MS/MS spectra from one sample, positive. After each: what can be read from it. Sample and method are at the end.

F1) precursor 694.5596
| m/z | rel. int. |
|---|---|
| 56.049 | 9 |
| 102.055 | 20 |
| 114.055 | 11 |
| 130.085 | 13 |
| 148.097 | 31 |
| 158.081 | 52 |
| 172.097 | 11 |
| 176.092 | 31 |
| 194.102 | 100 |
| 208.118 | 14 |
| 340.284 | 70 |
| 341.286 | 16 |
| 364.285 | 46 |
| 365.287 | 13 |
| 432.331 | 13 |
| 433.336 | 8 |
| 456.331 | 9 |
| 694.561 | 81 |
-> Candidate ion formulas, none certain: C41H76NO7+ 0.85. If right, neutral C41H75NO7, [M+H]+. Under C41H76NO7+: main product ions: 456.331 C25H46NO6+, 432.331 C23H46NO6+, 364.285 C22H38NO3+, 340.284 C20H38NO3+, 208.118 C8H18NO5+, 194.102 C7H16NO5+, 176.092 C7H14NO4+, 172.097 C8H14NO3+, 158.081 C7H12NO3+, 148.097 C6H14NO3+, 114.055 C5H8NO2+, 102.055 C4H8NO2+, 56.049 C3H6N+. Retention 36.4 min.

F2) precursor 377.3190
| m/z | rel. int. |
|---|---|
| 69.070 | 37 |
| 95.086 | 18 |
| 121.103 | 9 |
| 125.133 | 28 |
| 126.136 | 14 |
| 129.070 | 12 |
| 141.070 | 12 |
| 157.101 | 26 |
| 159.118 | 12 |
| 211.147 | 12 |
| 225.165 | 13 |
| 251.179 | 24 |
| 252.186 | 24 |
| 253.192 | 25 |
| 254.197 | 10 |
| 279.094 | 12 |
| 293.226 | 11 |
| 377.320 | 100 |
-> Ion formula probably C28H41+. Confidence 0.88. Retention 36.5 min.
Annotated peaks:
69.070 = C5H9+
95.086 = C7H11+
125.133 = C9H17+
129.070 = C10H9+
141.070 = C11H9+
157.101 = C12H13+
159.118 = C12H15+
251.179 = C19H23+
293.226 = C22H29+ (loss of C6H12)
377.320 = precursor
Candidates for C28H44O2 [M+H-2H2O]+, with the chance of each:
5,6-Epoxyergosterol, CC(C)C(C)C=CC(C)C1CCC2C3=CC4OC45CC(O)CCC5(C)C3CCC21C (15%)
1alpha-hydroxyvitamin D2, C=C1C(=CC=C2CCCC3(C)C2CCC3C(C)C=CC(C)C(C)C)CC(O)CC1O (9%)
other (76%)

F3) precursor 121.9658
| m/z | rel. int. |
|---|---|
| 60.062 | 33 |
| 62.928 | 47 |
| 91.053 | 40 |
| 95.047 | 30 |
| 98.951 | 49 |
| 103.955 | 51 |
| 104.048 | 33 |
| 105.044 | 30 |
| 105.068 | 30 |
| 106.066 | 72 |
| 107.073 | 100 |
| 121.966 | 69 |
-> Likely inorganic or metal-containing ion. This scan alone may not settle the call. Confidence 0.76. Retention 36.0 min.

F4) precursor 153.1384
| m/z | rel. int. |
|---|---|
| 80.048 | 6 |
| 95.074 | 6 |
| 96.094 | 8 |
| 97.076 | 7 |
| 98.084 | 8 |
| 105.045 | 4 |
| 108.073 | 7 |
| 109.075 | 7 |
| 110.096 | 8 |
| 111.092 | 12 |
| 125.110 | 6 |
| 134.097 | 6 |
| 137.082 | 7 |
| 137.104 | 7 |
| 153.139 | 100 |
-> Ion formula probably C9H17N2+. Retention 36.6 min.

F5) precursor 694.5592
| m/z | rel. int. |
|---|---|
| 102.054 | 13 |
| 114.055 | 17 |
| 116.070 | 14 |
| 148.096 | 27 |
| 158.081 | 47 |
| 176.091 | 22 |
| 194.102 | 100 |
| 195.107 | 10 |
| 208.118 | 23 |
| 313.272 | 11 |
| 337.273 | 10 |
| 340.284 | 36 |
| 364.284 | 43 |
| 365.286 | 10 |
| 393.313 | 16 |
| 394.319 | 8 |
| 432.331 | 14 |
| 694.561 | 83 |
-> Small ions: 158.081 C7H12NO3+, 148.096 C6H14NO3+, 114.055 C5H8NO2+, 102.054 C4H8NO2+. Retention 35.3 min.

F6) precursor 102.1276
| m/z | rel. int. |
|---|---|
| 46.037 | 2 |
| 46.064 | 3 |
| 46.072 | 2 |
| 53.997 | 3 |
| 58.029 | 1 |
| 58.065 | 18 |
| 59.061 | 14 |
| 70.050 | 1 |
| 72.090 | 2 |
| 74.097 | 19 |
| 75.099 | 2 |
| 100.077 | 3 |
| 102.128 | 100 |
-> Tentatively Triethylamine, CCN(CC)CC (C6H15N, [M+H]+). The call may need more than this one scan. Confidence 0.54. Retention 35.4 min.
Annotated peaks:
46.064 = C2H8N+ (loss of C4H8)
58.065 = C3H8N+ (loss of C3H8)
74.097 = C4H12N+ (loss of C2H4)
102.128 = precursor
Candidates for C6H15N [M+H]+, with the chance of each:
Triethylamine, CCN(CC)CC (54%)
other (46%)

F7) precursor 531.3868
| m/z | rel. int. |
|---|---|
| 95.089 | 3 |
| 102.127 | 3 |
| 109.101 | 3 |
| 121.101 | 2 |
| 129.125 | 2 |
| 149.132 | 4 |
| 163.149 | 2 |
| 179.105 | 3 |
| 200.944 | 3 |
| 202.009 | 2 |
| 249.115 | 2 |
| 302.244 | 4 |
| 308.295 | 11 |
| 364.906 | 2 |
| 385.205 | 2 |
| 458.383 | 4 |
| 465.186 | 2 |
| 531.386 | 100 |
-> Small ions: 149.132 C11H17+, 121.101 C9H13+, 109.101 C8H13+. Retention 35.6 min.

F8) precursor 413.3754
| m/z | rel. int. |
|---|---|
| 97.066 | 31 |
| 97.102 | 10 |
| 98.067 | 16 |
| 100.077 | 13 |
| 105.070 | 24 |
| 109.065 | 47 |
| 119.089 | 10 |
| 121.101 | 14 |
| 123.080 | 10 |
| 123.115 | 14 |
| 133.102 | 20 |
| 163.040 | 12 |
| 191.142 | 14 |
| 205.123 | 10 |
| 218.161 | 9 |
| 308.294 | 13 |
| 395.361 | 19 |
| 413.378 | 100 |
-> Ion formula C29H49O+; adduct and structure open. This scan alone may not settle the call. Retention 35.9 min.

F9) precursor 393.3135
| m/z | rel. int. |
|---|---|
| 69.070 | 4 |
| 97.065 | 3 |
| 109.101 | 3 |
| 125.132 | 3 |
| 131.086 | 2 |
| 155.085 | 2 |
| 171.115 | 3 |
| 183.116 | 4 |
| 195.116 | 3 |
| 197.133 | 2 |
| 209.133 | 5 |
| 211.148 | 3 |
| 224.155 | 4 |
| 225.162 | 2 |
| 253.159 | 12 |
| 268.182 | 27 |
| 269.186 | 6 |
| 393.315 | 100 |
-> Ion C28H41O+, likely [M+H]+ of C28H40O; structure open. Confidence 0.74. Retention 36.1 min.
Annotated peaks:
69.070 = C5H9+
97.065 = C6H9O+
109.101 = C8H13+
125.132 = C9H17+
131.086 = C10H11+
155.085 = C12H11+
183.116 = C14H15+
195.116 = C15H15+
197.133 = C15H17+
209.133 = C16H17+
211.148 = C16H19+
224.155 = C17H20+•
253.159 = C18H21O+
268.182 = C19H24O+•
393.315 = precursor
Candidates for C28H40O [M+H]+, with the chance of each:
Ergosta-4,6,8(14),22-tetraen-3-one, CC(C)C(C)C=CC(C)C1CCC2=C3C=CC4=CC(=O)CCC4(C)C3CCC21C (23%)
other (77%)

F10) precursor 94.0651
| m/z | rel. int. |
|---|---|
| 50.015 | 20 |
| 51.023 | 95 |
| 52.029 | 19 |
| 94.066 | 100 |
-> Ion formula probably C6H8N+. Confidence 0.89. Retention 35.2 min.
Annotated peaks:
50.015 = C4H2+•
51.023 = C4H3+ (loss of C2H5N)
94.066 = precursor

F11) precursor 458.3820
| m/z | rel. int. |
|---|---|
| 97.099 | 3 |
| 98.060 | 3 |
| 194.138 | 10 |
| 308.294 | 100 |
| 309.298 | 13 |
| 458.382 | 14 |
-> Candidate ion formulas, none certain: C26H52NO5+ 0.81. Under C26H52NO5+: peaks explained: 308.294 C20H38NO+, 194.138 C8H20NO4+. Retention 35.4 min.

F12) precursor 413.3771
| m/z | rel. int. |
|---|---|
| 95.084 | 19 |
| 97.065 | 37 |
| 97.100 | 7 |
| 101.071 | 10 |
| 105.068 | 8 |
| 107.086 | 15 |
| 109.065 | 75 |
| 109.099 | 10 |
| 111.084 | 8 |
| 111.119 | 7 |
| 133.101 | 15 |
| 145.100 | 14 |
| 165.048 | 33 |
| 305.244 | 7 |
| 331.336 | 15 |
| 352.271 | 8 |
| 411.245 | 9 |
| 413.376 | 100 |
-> Ion formula probably C29H49O+. Likely class: Steroids and steroid derivatives. Confidence 0.85. Retention 34.9 min.
Annotated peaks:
97.065 = C6H9O+
97.100 = C7H13+
107.086 = C8H11+
109.065 = C7H9O+
133.101 = C10H13+
331.336 = C24H43+ (loss of C5H6O)
413.376 = precursor
Candidates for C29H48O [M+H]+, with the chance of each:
CC(C)CCCC(C)C1CCC2C3C(CCC12C)C1(C)CCC(=O)C=C1CC3(C)C (11%)
other (89%)

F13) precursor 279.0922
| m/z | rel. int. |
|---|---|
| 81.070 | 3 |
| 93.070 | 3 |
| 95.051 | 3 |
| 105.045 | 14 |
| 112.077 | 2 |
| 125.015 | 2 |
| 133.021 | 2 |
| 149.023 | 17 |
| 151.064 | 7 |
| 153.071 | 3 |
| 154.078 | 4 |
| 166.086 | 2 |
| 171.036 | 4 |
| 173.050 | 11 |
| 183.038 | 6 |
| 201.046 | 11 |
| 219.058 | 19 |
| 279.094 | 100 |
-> Ion formula C18H16OP+; adduct and structure open. Retention 35.7 min.

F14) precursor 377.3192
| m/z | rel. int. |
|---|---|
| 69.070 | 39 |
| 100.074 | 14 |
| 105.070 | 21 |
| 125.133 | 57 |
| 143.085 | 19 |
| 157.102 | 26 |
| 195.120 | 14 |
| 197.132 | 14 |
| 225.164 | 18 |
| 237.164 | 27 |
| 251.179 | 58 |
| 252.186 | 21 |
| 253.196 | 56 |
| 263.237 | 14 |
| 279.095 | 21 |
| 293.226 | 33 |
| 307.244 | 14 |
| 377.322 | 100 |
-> Ion formula probably C28H41+. Confidence 0.78. Retention 35.8 min.
Annotated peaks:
69.070 = C5H9+
105.070 = C8H9+
125.133 = C9H17+
143.085 = C11H11+
157.102 = C12H13+
197.132 = C15H17+
225.164 = C17H21+
237.164 = C18H21+
251.179 = C19H23+
253.196 = C19H25+
293.226 = C22H29+ (loss of C6H12)
377.322 = precursor

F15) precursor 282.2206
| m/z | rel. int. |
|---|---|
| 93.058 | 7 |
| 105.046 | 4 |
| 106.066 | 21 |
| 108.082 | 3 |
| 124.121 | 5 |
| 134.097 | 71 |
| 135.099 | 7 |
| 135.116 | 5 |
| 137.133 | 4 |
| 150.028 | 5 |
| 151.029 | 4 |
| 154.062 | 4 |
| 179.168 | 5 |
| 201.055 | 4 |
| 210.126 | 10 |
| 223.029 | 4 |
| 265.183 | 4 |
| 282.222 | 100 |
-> [M+H]+ of C20H27N; a weak lead is DBDPA, CC(C)(C)c1ccc(Nc2ccc(C(C)(C)C)cc2)cc1 or something close to it. Confidence 0.57. Retention 36.3 min.
Annotated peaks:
106.066 = C7H8N+
108.082 = C7H10N+
134.097 = C9H12N+
135.116 = C10H15+
137.133 = C10H17+
282.222 = precursor
Candidates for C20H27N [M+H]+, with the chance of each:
DBDPA, CC(C)(C)c1ccc(Nc2ccc(C(C)(C)C)cc2)cc1 (40%)
N-phenyl-4-(2,4,4-trimethylpentan-2-yl)aniline, CC(C)(C)CC(C)(C)c1ccc(Nc2ccccc2)cc1 (4%)
other (56%)

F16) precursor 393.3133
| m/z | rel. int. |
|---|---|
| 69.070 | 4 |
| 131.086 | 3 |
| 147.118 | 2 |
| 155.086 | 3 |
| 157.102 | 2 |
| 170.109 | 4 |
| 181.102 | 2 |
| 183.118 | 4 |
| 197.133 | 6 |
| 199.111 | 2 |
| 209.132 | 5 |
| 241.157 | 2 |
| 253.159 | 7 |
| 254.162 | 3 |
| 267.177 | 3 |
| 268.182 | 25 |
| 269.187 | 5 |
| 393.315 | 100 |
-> Ion formula probably C28H41O+. This scan alone may not settle the call. Confidence 0.89. Retention 36.4 min.
Annotated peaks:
69.070 = C5H9+
131.086 = C10H11+
155.086 = C12H11+
157.102 = C12H13+
170.109 = C13H14+•
181.102 = C14H13+
183.118 = C14H15+
197.133 = C15H17+
199.111 = C14H15O+
209.132 = C16H17+
253.159 = C18H21O+
268.182 = C19H24O+•
393.315 = precursor
Candidates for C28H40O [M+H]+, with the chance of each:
Ergosta-4,6,8(14),22-tetraen-3-one, CC(C)C(C)C=CC(C)C1CCC2=C3C=CC4=CC(=O)CCC4(C)C3CCC21C (33%)
other (67%)

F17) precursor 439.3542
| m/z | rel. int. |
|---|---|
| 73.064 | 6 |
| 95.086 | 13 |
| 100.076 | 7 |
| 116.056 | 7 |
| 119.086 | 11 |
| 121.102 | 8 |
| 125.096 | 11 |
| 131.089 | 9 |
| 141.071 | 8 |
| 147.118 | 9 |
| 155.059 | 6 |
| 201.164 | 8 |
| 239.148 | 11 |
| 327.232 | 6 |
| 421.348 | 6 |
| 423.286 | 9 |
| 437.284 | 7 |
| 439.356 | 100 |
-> Ion formula C30H47O2+; adduct and structure open. This scan alone may not settle the call. Retention 35.9 min.

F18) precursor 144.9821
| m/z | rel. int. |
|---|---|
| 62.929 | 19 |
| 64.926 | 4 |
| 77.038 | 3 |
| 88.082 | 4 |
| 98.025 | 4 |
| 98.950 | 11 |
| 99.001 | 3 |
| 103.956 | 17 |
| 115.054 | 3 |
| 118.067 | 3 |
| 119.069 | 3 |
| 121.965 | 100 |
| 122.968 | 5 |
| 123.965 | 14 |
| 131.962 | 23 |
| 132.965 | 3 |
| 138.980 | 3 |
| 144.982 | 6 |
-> Likely inorganic or metal-containing ion. Confidence 0.80. Retention 34.9 min.

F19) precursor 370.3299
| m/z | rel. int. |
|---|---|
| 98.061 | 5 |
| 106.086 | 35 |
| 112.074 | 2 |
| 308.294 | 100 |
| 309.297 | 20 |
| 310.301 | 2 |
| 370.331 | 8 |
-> A weak lead: FA 18:1 amide of 2-(2-aminoethoxy)ethanol, C22H43NO3, [M+H]+. Confidence 0.57. Retention 35.3 min.
Annotated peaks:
98.061 = C5H8NO+
106.086 = C4H12NO2+
308.294 = C20H38NO+ (loss of C2H6O2)
370.331 = precursor

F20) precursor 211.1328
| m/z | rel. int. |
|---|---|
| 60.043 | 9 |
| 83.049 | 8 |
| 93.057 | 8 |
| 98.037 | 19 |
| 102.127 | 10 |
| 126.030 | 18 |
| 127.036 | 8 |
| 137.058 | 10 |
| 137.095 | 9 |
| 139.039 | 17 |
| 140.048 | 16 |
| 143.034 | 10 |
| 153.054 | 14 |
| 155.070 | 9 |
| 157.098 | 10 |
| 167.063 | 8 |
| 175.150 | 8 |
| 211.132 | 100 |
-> Ion formula probably C12H19O3+. Retention 35.2 min.

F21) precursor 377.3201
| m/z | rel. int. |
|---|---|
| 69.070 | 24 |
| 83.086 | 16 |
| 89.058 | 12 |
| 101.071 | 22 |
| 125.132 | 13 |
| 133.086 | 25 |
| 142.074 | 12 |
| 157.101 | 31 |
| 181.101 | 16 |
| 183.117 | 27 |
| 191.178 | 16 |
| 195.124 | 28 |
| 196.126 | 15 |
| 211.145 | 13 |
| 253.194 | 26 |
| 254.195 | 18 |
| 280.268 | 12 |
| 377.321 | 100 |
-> Small ions: 157.101 C12H13+, 133.086 C6H13O3+, 125.132 C9H17+, 101.071 C4H9N2O+, 83.086 C6H11+, 69.070 C5H9+. Possible markers: 133.086 (polyethylene glycol unit). Retention 35.1 min.

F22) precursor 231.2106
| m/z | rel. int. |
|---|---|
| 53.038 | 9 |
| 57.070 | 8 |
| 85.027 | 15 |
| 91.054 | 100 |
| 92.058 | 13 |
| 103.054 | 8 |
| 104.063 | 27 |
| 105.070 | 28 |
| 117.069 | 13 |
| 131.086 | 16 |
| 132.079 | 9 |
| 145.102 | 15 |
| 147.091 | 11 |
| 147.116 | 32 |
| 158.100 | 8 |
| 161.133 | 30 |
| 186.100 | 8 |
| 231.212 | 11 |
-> Ion formula probably C17H27+. The call may need more than this one scan. Confidence 0.61. Retention 36.0 min.
Annotated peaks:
53.038 = C4H5+
57.070 = C4H9+
91.054 = C7H7+
103.054 = C8H7+
104.063 = C8H8+•
105.070 = C8H9+
117.069 = C9H9+
131.086 = C10H11+
145.102 = C11H13+ (loss of C6H14)
147.116 = C11H15+ (loss of C6H12)
161.133 = C12H17+ (loss of C5H10)
231.212 = precursor

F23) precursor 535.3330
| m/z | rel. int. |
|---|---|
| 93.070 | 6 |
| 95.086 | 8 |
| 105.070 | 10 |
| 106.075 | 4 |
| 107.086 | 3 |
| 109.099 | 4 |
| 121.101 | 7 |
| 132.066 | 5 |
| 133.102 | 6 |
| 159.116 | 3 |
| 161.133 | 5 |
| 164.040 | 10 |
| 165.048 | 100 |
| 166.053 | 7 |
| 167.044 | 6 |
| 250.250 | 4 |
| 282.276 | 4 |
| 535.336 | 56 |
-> Small ions: 133.102 C10H13+, 121.101 C9H13+, 105.070 C8H9+, 95.086 C7H11+, 93.070 C7H9+. Retention 35.5 min.

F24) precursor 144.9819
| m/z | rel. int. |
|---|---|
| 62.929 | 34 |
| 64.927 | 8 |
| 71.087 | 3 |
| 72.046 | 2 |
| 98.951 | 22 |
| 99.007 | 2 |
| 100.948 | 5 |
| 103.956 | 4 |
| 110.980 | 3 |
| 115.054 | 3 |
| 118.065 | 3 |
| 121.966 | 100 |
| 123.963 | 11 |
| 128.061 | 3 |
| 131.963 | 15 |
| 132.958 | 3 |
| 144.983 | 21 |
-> Likely inorganic or metal-containing ion. Confidence 0.80. Retention 35.3 min.

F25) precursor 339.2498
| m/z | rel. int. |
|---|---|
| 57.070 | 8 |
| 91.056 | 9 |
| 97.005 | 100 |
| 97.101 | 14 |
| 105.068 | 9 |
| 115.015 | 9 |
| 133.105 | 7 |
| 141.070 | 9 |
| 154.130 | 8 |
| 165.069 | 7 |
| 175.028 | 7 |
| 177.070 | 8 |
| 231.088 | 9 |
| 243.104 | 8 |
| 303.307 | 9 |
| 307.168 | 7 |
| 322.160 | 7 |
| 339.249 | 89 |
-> [M+Na]+ of C18H36O4; a weak lead is 9,10-Dihydroxystearic acid, CCCCCCCCC(O)C(O)CCCCCCCC(=O)O or something close to it. Confidence 0.56. Retention 35.5 min.
Annotated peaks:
57.070 = C4H9+
97.101 = C7H13+
339.249 = precursor

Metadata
Species: Stereospermum acuminatissimum
Study design: Dereplication of iridoid-type compounds in an extract of Stereospermum acuminatissimum using GNPS molecular networking.
Dataset: extraction of irridoids from stereospermum genus.
Accession: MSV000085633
